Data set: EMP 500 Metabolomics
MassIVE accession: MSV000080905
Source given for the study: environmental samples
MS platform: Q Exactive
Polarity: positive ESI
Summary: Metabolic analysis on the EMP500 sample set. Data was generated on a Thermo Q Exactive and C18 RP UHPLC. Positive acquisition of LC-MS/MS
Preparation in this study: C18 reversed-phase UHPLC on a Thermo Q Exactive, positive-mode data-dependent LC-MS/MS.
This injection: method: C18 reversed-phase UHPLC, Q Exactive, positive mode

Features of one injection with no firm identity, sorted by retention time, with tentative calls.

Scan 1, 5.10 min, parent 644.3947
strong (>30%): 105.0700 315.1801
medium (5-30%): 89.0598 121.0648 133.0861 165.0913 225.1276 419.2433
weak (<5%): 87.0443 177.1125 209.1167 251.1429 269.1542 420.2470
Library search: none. No formula scored well. By mass alone: 133.0861 C6H13O3+, 121.0648 C8H9O+, 105.0700 C8H9+, 89.0598 C4H9O2+.

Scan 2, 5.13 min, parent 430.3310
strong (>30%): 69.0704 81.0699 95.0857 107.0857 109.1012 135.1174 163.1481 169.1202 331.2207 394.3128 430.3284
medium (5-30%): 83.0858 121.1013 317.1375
Best ion formula, uncertain: C27H44NO3+.
Fragment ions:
69.0704 C5H9+
81.0699 C6H9+
83.0858 C6H11+
95.0857 C7H11+
107.0857 C8H11+
109.1012 C8H13+
121.1013 C9H13+
135.1174 C10H15+
163.1481 C12H19+
394.3128 C27H40NO+
430.3284 C27H44NO3+ (precursor)

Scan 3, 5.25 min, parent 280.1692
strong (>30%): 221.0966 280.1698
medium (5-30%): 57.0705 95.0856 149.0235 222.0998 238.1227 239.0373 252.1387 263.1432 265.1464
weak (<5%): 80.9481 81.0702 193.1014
Best ion formula, uncertain: C19H22NO+.
Chance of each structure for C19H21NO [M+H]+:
6-propyl-5,6,6a,7-tetrahydro-4H-dibenzo[de,g]quinolin-11-ol, CCCN1CCc2cccc3c2C1Cc1cccc(O)c1-3: 19%
6-propyl-5,6,6a,7-tetrahydro-4H-dibenzo[de,g]quinolin-8-ol, CCCN1CCc2cccc3c2C1Cc1c(O)cccc1-3: 5%
not listed: 76%
Fragment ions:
57.0705 C4H9+
81.0702 C6H9+
95.0856 C7H11+
193.1014 C15H13+
221.0966 C16H13O+
238.1227 C16H16NO+
252.1387 C17H18NO+
263.1432 C19H19O+
265.1464 C18H19NO+•
280.1698 C19H22NO+ (precursor)

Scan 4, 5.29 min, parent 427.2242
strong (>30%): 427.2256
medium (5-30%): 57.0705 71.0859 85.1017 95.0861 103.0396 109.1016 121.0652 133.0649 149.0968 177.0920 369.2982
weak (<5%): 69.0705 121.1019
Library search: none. No formula scored well. By mass alone: 149.0968 C10H13O+, 121.1019 C9H13+, 121.0652 C8H9O+, 109.1016 C8H13+, 103.0396 C4H7O3+, 95.0861 C7H11+, 85.1017 C6H13+, 71.0859 C5H11+, 69.0705 C5H9+, 57.0705 C4H9+.

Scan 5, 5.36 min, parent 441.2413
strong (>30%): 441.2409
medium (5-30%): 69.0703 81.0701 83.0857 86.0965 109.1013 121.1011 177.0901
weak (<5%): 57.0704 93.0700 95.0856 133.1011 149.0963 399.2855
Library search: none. Tentative formulas, best first: C22H37N2O5S+, score 0.19. By mass alone: 149.0963 C10H13O+, 133.1011 C10H13+, 121.1011 C9H13+, 109.1013 C8H13+, 95.0856 C7H11+, 93.0700 C7H9+, 86.0965 C5H12N+, 83.0857 C6H11+, 81.0701 C6H9+, 69.0703 C5H9+, 57.0704 C4H9+.

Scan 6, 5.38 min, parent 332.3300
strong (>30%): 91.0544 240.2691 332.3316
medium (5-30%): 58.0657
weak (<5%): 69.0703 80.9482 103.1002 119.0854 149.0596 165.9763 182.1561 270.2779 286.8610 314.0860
Likely Benzyl-dimethyl-tetradecylammonium, CCCCCCCCCCCCCC[N+](C)(C)Cc1ccccc1 or a close isomer (C23H42N, [M]+). Likely class: Benzene and substituted derivatives.
Chance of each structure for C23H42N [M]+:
Benzyl-dimethyl-tetradecylammonium, CCCCCCCCCCCCCC[N+](C)(C)Cc1ccccc1: 84%
not listed: 16%
Fragment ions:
58.0657 C3H8N+
69.0703 C5H9+
91.0544 C7H7+
119.0854 C9H11+
240.2691 C16H34N+
332.3316 C23H42N+ (precursor)

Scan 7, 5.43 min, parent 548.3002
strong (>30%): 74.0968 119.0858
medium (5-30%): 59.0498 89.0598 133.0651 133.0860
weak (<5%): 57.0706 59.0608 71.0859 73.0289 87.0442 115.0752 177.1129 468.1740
Best ion formula, uncertain: C33H42NO6+.
Fragment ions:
59.0498 C3H7O+
73.0289 C3H5O2+
87.0442 C4H7O2+
119.0858 C9H11+
133.0651 C9H9O+

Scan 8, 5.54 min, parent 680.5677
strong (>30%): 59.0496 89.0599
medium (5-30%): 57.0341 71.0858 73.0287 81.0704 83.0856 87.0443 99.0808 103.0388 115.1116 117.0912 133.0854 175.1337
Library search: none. Tentative formulas, best first: C37H78NO9+, score 0.36. By mass alone: 117.0912 C6H13O2+, 103.0388 C4H7O3+, 99.0808 C6H11O+, 89.0599 C4H9O2+, 87.0443 C4H7O2+, 83.0856 C6H11+, 81.0704 C6H9+, 73.0287 C3H5O2+, 71.0858 C5H11+, 59.0496 C3H7O+, 57.0341 C3H5O+.

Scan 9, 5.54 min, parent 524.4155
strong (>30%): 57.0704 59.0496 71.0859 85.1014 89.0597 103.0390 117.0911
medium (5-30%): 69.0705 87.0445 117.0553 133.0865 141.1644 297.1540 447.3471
Ion C27H58NO8+, likely [M+NH4]+ of C27H54O8; structure open.
Fragment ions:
57.0704 C4H9+
59.0496 C3H7O+
69.0705 C5H9+
71.0859 C5H11+
85.1014 C6H13+
87.0445 C4H7O2+
103.0390 C4H7O3+
117.0553 C5H9O3+
117.0911 C6H13O2+
141.1644 C10H21+
297.1540 C12H25O8+

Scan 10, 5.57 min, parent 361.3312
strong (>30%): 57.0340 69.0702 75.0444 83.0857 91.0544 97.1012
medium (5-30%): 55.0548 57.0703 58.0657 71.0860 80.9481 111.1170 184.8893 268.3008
Tentatively 3-(12-hydroxyoctadecoxy)propane-1,2-diol, CCCCCCC(O)CCCCCCCCCCCOCC(O)CO or a related isomer (C21H44O4, [M+H]+). Likely class: Glycerolipids.
Fragment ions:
55.0548 C4H7+
57.0340 C3H5O+
57.0703 C4H9+
69.0702 C5H9+
71.0860 C5H11+
75.0444 C3H7O2+
83.0857 C6H11+
91.0544 C7H7+
97.1012 C7H13+
111.1170 C8H15+

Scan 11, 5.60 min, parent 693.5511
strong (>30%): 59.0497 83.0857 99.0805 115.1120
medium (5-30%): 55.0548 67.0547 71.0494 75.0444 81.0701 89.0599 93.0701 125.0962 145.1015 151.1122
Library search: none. Tentative formulas, best first: C38H77O10+, score 0.55. If right, neutral C38H76O10, [M+H]+. Assuming C38H77O10+: main product ions: 151.1122 C10H15O+, 145.1015 C11H13+, 125.0962 C8H13O+, 115.1120 C7H15O+, 99.0805 C6H11O+, 93.0701 C7H9+, 83.0857 C6H11+, 81.0701 C6H9+, 75.0444 C3H7O2+, 71.0494 C4H7O+, 67.0547 C5H7+, 59.0497 C3H7O+, 55.0548 C4H7+.

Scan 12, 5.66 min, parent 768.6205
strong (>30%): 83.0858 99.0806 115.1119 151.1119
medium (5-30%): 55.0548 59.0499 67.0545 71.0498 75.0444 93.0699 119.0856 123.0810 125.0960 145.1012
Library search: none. No formula scored well. By mass alone: 151.1119 C10H15O+, 145.1012 C11H13+, 123.0810 C8H11O+, 119.0856 C9H11+, 115.1119 C7H15O+, 99.0806 C6H11O+, 93.0699 C7H9+, 83.0858 C6H11+, 75.0444 C3H7O2+, 71.0498 C4H7O+, 67.0545 C5H7+, 59.0499 C3H7O+, 55.0548 C4H7+.

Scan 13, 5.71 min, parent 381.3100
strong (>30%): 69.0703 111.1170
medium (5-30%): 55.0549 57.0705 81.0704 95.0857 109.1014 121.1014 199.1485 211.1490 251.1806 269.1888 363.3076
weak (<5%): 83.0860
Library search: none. Tentative formulas, best first: C22H41N2O3+, score 0.25. By mass alone: 121.1014 C9H13+, 111.1170 C8H15+, 109.1014 C8H13+, 95.0857 C7H11+, 81.0704 C6H9+, 69.0703 C5H9+, 57.0705 C4H9+, 55.0549 C4H7+.

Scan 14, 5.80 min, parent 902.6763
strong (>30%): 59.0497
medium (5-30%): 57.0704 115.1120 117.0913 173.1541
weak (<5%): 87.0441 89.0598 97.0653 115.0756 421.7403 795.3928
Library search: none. No formula scored well. By mass alone: 173.1541 C10H21O2+, 117.0913 C6H13O2+, 115.1120 C7H15O+, 59.0497 C3H7O+, 57.0704 C4H9+.

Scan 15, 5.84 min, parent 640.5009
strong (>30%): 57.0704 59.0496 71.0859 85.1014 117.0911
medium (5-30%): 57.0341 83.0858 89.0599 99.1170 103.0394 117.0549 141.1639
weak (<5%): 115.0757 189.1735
Best ion formula, uncertain: C33H70NO10+.
Fragment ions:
57.0341 C3H5O+
57.0704 C4H9+
59.0496 C3H7O+
71.0859 C5H11+
83.0858 C6H11+
85.1014 C6H13+
89.0599 C4H9O2+
99.1170 C7H15+
103.0394 C4H7O3+
115.0757 C6H11O2+
117.0549 C5H9O3+
117.0911 C6H13O2+
141.1639 C10H21+

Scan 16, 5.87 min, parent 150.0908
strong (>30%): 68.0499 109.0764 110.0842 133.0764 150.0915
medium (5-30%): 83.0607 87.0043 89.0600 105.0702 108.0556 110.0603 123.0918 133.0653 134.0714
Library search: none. No formula scored well. Losses from the precursor: NH3 to 133.0653, CH3NO to 105.0702. By mass alone: 134.0714 C7H8N3+, 110.0603 C6H8NO+, 109.0764 C6H9N2+, 108.0556 C5H6N3+, 105.0702 C8H9+, 89.0600 C4H9O2+, 83.0607 C4H7N2+, 68.0499 C4H6N+.

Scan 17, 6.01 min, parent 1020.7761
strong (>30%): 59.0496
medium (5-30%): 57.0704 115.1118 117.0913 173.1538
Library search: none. No formula scored well. By mass alone: 173.1538 C10H21O2+, 117.0913 C6H13O2+, 59.0496 C3H7O+, 57.0704 C4H9+.

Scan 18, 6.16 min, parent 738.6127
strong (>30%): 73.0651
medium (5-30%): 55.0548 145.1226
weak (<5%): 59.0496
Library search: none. No formula scored well. By mass alone: 145.1226 C8H17O2+, 73.0651 C4H9O+, 55.0548 C4H7+.

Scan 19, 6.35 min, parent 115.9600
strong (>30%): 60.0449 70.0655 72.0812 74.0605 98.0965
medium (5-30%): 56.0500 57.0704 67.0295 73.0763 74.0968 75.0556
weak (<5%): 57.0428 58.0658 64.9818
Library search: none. No formula scored well.

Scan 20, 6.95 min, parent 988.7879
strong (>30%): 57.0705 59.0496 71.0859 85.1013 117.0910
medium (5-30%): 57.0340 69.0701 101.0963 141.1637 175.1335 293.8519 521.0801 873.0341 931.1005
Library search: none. No formula scored well. By mass alone: 141.1637 C10H21+, 101.0963 C6H13O+, 85.1013 C6H13+, 71.0859 C5H11+, 69.0701 C5H9+, 59.0496 C3H7O+, 57.0705 C4H9+, 57.0340 C3H5O+.

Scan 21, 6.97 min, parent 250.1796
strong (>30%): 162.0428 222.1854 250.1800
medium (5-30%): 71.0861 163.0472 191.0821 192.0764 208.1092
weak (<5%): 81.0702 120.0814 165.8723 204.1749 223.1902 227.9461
Ion C15H24NO2+, likely [M+H]+ of C15H23NO2; structure open.

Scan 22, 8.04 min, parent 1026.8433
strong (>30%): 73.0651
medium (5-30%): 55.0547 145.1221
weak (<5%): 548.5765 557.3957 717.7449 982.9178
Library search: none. No formula scored well. By mass alone: 73.0651 C4H9O+, 55.0547 C4H7+.
